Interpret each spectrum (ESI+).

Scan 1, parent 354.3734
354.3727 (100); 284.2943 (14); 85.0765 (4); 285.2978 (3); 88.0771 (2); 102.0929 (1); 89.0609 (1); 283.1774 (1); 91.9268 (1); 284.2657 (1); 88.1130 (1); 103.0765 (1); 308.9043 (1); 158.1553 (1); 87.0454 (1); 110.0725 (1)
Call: C23H48NO+; most likely C23H47NO as [M+H]+. No structure assigned. Likely class: Fatty Acyls. (p = 0.97). RT 9.5 min.
Fragment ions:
m/z 88.0771 C4H10NO+
m/z 88.1130 C5H14N+
m/z 102.0929 C5H12NO+
m/z 158.1553 C9H20NO+
m/z 284.2943 C18H38NO+ (C5H10 lost)
m/z 354.3727 C23H48NO+ (precursor)
Chance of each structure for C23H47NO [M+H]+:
amylamine-C18:0, CCCCCCCCCCCCCCCCCC(=O)NCCCCC: 11%
N-(3-methylbutyl)octadecanamide, CCCCCCCCCCCCCCCCCC(=O)NCCC(C)C: 9%
CCCCCCCCCCCCCCCCCC(=O)NCC(C)CC (in silico): 7%
other: 73%

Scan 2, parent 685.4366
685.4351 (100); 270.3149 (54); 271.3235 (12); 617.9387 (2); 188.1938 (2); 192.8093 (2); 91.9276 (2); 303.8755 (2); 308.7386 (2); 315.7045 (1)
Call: Ion formula C42H63NaO4P+; adduct and structure open. This ion alone may not settle the call. RT 9.5 min.

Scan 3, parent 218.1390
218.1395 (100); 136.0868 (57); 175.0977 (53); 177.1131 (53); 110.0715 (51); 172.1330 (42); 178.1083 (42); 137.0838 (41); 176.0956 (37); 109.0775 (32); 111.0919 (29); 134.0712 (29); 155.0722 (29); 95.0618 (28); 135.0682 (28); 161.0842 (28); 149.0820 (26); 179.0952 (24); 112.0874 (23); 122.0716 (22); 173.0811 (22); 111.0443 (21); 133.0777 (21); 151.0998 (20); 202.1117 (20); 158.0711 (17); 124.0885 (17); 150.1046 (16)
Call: Ion formula probably C10H20NO4+. This scan alone may not settle the call. (p = 0.83). RT 9.5 min.
Fragment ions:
m/z 111.0443 C6H7O2+
m/z 149.0820 C6H13O4+ (C4H7N lost)
m/z 155.0722 C8H11O3+ (C2H9NO lost)
m/z 172.1330 C9H18NO2+ (CH2O2 lost)
m/z 173.0811 C8H13O4+ (C2H7N lost)
m/z 175.0977 C8H15O4+ (C2H5N lost)
m/z 177.1131 C8H17O4+ (C2H3N lost)
m/z 178.1083 C7H16NO4+ (C3H4 lost)
m/z 218.1395 C10H20NO4+ (precursor)

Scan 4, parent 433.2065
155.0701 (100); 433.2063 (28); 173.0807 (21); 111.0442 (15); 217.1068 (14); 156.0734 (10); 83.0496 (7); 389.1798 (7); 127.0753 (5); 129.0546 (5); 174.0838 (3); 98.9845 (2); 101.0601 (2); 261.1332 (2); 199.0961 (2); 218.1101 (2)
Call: [M+H]+ of C20H32O10; best candidate, uncertain: 1,4,7,14,17,20-hexaoxacyclohexacosane-8,13,21,26-tetrone, O=C1CCCCC(=O)OCCOCCOC(=O)CCCCC(=O)OCCOCCO1. Likely class: Carboxylic acids and derivatives. (p = 0.67). RT 9.6 min.
Fragment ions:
m/z 83.0496 C5H7O+
m/z 111.0442 C6H7O2+
m/z 127.0753 C7H11O2+
m/z 129.0546 C6H9O3+
m/z 155.0701 C8H11O3+
m/z 173.0807 C8H13O4+
m/z 217.1068 C10H17O5+
m/z 389.1798 C18H29O9+ (C2H4O lost)
m/z 433.2063 C20H33O10+ (precursor)
Chance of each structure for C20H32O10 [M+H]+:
1,4,7,14,17,20-hexaoxacyclohexacosane-8,13,21,26-tetrone, O=C1CCCCC(=O)OCCOCCOC(=O)CCCCC(=O)OCCOCCO1: 67%
other: 33%

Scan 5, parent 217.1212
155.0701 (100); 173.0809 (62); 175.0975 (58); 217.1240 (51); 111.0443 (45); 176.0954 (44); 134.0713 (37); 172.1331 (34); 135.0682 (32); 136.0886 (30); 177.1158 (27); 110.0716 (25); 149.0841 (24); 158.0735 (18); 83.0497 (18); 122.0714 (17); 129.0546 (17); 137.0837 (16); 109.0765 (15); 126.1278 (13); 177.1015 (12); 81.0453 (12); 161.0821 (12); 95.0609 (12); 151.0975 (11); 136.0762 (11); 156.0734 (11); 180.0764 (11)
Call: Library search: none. Formula: undetermined. Small ions: 126.1278 C8H16N+, 81.0453 C4H5N2+. RT 9.6 min.

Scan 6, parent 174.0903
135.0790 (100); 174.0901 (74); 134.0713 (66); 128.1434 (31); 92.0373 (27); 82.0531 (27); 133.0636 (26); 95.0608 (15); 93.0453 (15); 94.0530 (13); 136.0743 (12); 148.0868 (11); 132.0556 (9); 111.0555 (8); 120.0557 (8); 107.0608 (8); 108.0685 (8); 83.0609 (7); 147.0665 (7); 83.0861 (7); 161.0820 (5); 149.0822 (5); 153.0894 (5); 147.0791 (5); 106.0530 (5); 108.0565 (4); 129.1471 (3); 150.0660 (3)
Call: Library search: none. Formula: undetermined. Small ions: 83.0861 C6H11+. RT 9.6 min.

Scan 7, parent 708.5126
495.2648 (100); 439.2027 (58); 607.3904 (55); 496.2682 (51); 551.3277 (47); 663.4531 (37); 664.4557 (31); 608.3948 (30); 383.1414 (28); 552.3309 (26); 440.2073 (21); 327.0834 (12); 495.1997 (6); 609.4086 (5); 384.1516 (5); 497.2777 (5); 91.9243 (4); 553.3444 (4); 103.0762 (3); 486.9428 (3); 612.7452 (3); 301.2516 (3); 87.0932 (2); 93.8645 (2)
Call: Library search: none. Candidate ion formulas, none certain: C37H75NO9P+, score 0.08. Precursor loses C2H7N to 663.4531. RT 9.6 min.

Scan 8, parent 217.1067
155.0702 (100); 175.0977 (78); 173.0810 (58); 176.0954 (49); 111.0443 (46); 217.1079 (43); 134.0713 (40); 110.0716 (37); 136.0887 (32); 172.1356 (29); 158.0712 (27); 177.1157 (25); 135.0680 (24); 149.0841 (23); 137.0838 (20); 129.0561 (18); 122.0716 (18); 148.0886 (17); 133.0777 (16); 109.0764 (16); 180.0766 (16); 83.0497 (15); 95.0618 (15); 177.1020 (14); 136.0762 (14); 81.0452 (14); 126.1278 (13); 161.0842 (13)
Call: Ion formula probably C9H14N4NaO+. This scan alone may not settle the call. (p = 0.87). RT 9.6 min.
Fragment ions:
m/z 81.0452 C4H5N2+
m/z 83.0497 C5H7O+
m/z 95.0618 C5H7N2+
m/z 109.0764 C6H9N2+
m/z 110.0716 C5H8N3+
m/z 122.0716 C6H8N3+ (C3H6NNaO lost)
m/z 133.0777 C8H9N2+ (CH5N2NaO lost)
m/z 134.0713 C7H8N3+ (C2H6NNaO lost)
m/z 135.0680 C6H7N4+ (C3H7NaO lost)
m/z 136.0762 C8H10NO+ (CH4N3Na lost)
m/z 137.0838 C6H9N4+ (C3H5NaO lost)
m/z 148.0886 C8H10N3+ (CH4NNaO lost)
m/z 161.0842 C8H9N4+ (CH5NaO lost)
m/z 173.0810 C7H10N4Na+ (C2H4O lost)
m/z 177.1020 C8H14N2NaO+ (CN2 lost)
m/z 177.1157 C9H13N4+ (HNaO lost)
m/z 217.1079 C9H14N4NaO+ (precursor)

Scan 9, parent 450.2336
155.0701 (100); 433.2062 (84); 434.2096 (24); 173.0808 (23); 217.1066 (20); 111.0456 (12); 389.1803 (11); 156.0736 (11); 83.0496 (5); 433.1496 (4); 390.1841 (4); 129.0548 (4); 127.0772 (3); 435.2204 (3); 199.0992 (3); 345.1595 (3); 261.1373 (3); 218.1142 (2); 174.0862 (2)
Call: Likely 1,4,7,14,17,20-hexaoxacyclohexacosane-8,13,21,26-tetrone, O=C1CCCCC(=O)OCCOCCOC(=O)CCCCC(=O)OCCOCCO1 (C20H32O10, [M+NH4]+). Likely class: Carboxylic acids and derivatives. (p = 0.74). RT 9.6 min.
Fragment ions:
m/z 83.0496 C5H7O+
m/z 111.0456 C6H7O2+
m/z 155.0701 C8H11O3+
m/z 173.0808 C8H13O4+
m/z 217.1066 C10H17O5+
m/z 389.1803 C18H29O9+ (C2H7NO lost)
m/z 433.2062 C20H33O10+ (NH3 lost)
Chance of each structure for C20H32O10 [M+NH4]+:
1,4,7,14,17,20-hexaoxacyclohexacosane-8,13,21,26-tetrone, O=C1CCCCC(=O)OCCOCCOC(=O)CCCCC(=O)OCCOCCO1: 74%
other: 26%

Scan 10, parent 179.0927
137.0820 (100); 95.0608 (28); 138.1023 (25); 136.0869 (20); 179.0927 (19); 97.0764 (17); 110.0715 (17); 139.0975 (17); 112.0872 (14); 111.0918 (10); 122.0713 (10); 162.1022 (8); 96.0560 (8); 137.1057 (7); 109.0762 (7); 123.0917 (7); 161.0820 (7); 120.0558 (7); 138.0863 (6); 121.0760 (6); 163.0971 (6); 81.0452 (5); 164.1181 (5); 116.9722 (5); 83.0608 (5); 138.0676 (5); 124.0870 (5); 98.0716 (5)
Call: C8H11N4O+; most likely C8H10N4O as [M+H]+. No structure assigned. (p = 0.82). RT 9.6 min.
Fragment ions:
m/z 81.0452 C4H5N2+ (C4H6N2O lost)
m/z 83.0608 C4H7N2+ (C4H4N2O lost)
m/z 95.0608 C5H7N2+ (C3H4N2O lost)
m/z 96.0560 C4H6N3+ (C4H5NO lost)
m/z 97.0764 C5H9N2+ (C3H2N2O lost)
m/z 98.0716 C4H8N3+ (C4H3NO lost)
m/z 109.0762 C6H9N2+ (C2H2N2O lost)
m/z 110.0715 C5H8N3+ (C3H3NO lost)
m/z 111.0918 C6H11N2+ (C2N2O lost)
m/z 112.0872 C5H10N3+ (C3HNO lost)
m/z 120.0558 C6H6N3+ (C2H5NO lost)
m/z 121.0760 C7H9N2+ (CH2N2O lost)
m/z 122.0713 C6H8N3+ (C2H3NO lost)
m/z 123.0917 C7H11N2+ (CN2O lost)
m/z 124.0870 C6H10N3+ (C2HNO lost)
m/z 136.0869 C7H10N3+ (HNCO lost)
m/z 137.0820 C6H9N4+ (C2H2O lost)
m/z 138.0676 C6H8N3O+ (C2H3N lost)
m/z 161.0820 C8H9N4+ (H2O lost)
m/z 179.0927 C8H11N4O+ (precursor)

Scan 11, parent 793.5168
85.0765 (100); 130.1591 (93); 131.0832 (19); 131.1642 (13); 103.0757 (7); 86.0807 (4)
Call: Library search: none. Formula: undetermined. Small ions: 130.1591 C8H20N+, 85.0765 C4H9N2+. RT 9.7 min.

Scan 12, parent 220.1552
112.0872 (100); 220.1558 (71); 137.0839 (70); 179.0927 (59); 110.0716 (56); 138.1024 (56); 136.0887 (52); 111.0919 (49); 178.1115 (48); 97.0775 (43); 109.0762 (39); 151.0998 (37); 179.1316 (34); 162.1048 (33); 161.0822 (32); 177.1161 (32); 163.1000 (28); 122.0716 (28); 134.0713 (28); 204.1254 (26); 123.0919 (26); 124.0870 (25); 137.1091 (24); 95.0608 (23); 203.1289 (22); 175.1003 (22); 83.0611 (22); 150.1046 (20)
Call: Ion formula probably C11H18N5+. (p = 0.52). RT 9.7 min.
Fragment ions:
m/z 83.0611 C4H7N2+
m/z 95.0608 C5H7N2+
m/z 97.0775 C5H9N2+
m/z 109.0762 C6H9N2+
m/z 110.0716 C5H8N3+
m/z 111.0919 C6H11N2+
m/z 112.0872 C5H10N3+
m/z 122.0716 C6H8N3+ (C5H10N2 lost)
m/z 123.0919 C7H11N2+ (C4H7N3 lost)
m/z 124.0870 C6H10N3+ (C5H8N2 lost)
m/z 134.0713 C7H8N3+ (C4H10N2 lost)
m/z 136.0887 C7H10N3+ (C4H8N2 lost)
m/z 137.0839 C6H9N4+ (C5H9N lost)
m/z 137.1091 C8H13N2+ (C3H5N3 lost)
m/z 138.1024 C7H12N3+ (C4H6N2 lost)
m/z 150.1046 C8H12N3+ (C3H6N2 lost)
m/z 151.0998 C7H11N4+ (C4H7N lost)
m/z 161.0822 C8H9N4+ (C3H9N lost)
m/z 162.1048 C9H12N3+ (C2H6N2 lost)
m/z 163.1000 C8H11N4+ (C3H7N lost)
m/z 175.1003 C9H11N4+ (C2H7N lost)
m/z 177.1161 C9H13N4+ (C2H5N lost)
m/z 179.1316 C9H15N4+ (C2H3N lost)
m/z 203.1289 C11H15N4+ (NH3 lost)
m/z 204.1254 C10H14N5+ (CH4 lost)
m/z 220.1558 C11H18N5+ (precursor)

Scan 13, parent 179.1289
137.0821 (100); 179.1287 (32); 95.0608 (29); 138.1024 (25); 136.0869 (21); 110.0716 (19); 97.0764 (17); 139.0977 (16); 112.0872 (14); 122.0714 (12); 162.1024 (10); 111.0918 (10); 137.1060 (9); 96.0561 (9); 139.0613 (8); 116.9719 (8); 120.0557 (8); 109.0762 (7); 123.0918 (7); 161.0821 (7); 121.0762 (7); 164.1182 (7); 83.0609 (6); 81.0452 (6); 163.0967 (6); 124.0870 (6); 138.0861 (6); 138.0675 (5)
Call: Ion formula C9H15N4+; adduct and structure open. This scan alone may not settle the call. (p = 0.91). RT 9.7 min.
Fragment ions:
m/z 81.0452 C4H5N2+ (C5H10N2 lost)
m/z 83.0609 C4H7N2+ (C5H8N2 lost)
m/z 95.0608 C5H7N2+ (C4H8N2 lost)
m/z 96.0561 C4H6N3+ (C5H9N lost)
m/z 97.0764 C5H9N2+ (C4H6N2 lost)
m/z 109.0762 C6H9N2+ (C3H6N2 lost)
m/z 110.0716 C5H8N3+ (C4H7N lost)
m/z 111.0918 C6H11N2+ (C3H4N2 lost)
m/z 112.0872 C5H10N3+ (C4H5N lost)
m/z 120.0557 C6H6N3+ (C3H9N lost)
m/z 121.0762 C7H9N2+ (C2H6N2 lost)
m/z 122.0714 C6H8N3+ (C3H7N lost)
m/z 123.0918 C7H11N2+ (C2H4N2 lost)
m/z 124.0870 C6H10N3+ (C3H5N lost)
m/z 136.0869 C7H10N3+ (C2H5N lost)
m/z 137.0821 C6H9N4+ (C3H6 lost)
m/z 138.1024 C7H12N3+ (C2H3N lost)
m/z 139.0977 C6H11N4+ (C3H4 lost)
m/z 162.1024 C9H12N3+ (NH3 lost)
m/z 179.1287 C9H15N4+ (precursor)

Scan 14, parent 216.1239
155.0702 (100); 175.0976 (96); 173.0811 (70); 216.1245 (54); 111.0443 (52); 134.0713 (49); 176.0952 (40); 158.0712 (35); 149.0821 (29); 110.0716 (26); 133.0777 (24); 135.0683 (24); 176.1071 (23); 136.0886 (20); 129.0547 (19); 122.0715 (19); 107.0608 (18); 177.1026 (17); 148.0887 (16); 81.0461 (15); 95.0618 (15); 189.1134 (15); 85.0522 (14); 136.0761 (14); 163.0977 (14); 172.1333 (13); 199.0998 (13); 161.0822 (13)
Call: Ion formula probably C9H15N5Na+. This ion alone may not settle the call. (p = 0.69). RT 9.8 min.
Fragment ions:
m/z 81.0461 C4H5N2+
m/z 95.0618 C5H7N2+
m/z 107.0608 C6H7N2+
m/z 110.0716 C5H8N3+
m/z 122.0715 C6H8N3+ (C3H7N2Na lost)
m/z 133.0777 C8H9N2+ (CH6N3Na lost)
m/z 134.0713 C7H8N3+ (C2H7N2Na lost)
m/z 135.0683 C6H7N4+ (C3H8NNa lost)
m/z 136.0886 C7H10N3+ (C2H5N2Na lost)
m/z 148.0887 C8H10N3+ (CH5N2Na lost)
m/z 158.0712 C7H9N3Na+ (C2H6N2 lost)
m/z 173.0811 C7H10N4Na+ (C2H5N lost)
m/z 189.1134 C8H14N4Na+ (HCN lost)
m/z 216.1245 C9H15N5Na+ (precursor)

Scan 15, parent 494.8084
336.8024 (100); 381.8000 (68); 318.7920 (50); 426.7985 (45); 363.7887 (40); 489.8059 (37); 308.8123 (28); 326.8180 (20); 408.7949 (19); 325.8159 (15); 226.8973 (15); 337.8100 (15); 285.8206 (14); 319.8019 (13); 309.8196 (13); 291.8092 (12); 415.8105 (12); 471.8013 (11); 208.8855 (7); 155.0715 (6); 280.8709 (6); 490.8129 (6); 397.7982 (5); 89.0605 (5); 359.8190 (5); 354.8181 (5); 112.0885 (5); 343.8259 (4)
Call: Reads as inorganic or metal-containing ion. (p = 0.80). RT 9.8 min.

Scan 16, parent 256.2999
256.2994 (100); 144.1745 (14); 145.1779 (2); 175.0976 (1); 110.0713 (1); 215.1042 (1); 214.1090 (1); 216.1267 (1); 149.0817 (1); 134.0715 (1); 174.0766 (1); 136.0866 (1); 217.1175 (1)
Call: Ion formula C17H38N+; adduct and structure open. Likely class: Organonitrogen compounds. This scan alone may not settle the call. (p = 0.94). RT 9.8 min.
Fragment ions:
m/z 144.1745 C9H22N+
m/z 256.2994 C17H38N+ (precursor)

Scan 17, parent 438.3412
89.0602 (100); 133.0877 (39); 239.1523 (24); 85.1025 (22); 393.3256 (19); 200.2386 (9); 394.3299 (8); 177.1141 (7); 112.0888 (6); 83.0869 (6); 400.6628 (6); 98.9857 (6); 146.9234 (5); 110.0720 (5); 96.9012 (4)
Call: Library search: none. Candidate ion formulas, none certain: C22H48NO7+, score 0.28. Small ions: 89.0602 C4H9O2+, 85.1025 C6H13+, 83.0869 C6H11+. RT 9.9 min.

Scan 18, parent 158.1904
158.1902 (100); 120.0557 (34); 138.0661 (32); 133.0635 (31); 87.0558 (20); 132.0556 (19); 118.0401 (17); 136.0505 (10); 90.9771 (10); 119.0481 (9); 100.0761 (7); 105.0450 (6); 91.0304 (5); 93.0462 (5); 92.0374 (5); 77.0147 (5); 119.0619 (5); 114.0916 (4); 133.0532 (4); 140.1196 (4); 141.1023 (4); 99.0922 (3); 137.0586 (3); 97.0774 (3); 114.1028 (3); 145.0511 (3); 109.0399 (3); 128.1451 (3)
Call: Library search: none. Formula: undetermined. Small ions: 128.1451 C8H18N+. RT 9.9 min.

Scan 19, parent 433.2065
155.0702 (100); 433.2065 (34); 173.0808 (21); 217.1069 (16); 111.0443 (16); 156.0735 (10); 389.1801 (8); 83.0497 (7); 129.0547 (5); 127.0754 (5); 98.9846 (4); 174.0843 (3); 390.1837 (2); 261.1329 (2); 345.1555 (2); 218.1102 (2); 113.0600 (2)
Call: [M+H]+ of C20H32O10; best candidate, uncertain: 1,4,7,14,17,20-hexaoxacyclohexacosane-8,13,21,26-tetrone, O=C1CCCCC(=O)OCCOCCOC(=O)CCCCC(=O)OCCOCCO1. Likely class: Carboxylic acids and derivatives. (p = 0.67). RT 10.0 min.
Fragment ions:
m/z 83.0497 C5H7O+
m/z 111.0443 C6H7O2+
m/z 127.0754 C7H11O2+
m/z 129.0547 C6H9O3+
m/z 155.0702 C8H11O3+
m/z 173.0808 C8H13O4+
m/z 217.1069 C10H17O5+
m/z 389.1801 C18H29O9+ (C2H4O lost)
m/z 433.2065 C20H33O10+ (precursor)
Chance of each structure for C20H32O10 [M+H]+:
1,4,7,14,17,20-hexaoxacyclohexacosane-8,13,21,26-tetrone, O=C1CCCCC(=O)OCCOCCOC(=O)CCCCC(=O)OCCOCCO1: 67%
other: 33%

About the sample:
Sample origin: Homo sapiens
MS platform: Q Exactive
Preparation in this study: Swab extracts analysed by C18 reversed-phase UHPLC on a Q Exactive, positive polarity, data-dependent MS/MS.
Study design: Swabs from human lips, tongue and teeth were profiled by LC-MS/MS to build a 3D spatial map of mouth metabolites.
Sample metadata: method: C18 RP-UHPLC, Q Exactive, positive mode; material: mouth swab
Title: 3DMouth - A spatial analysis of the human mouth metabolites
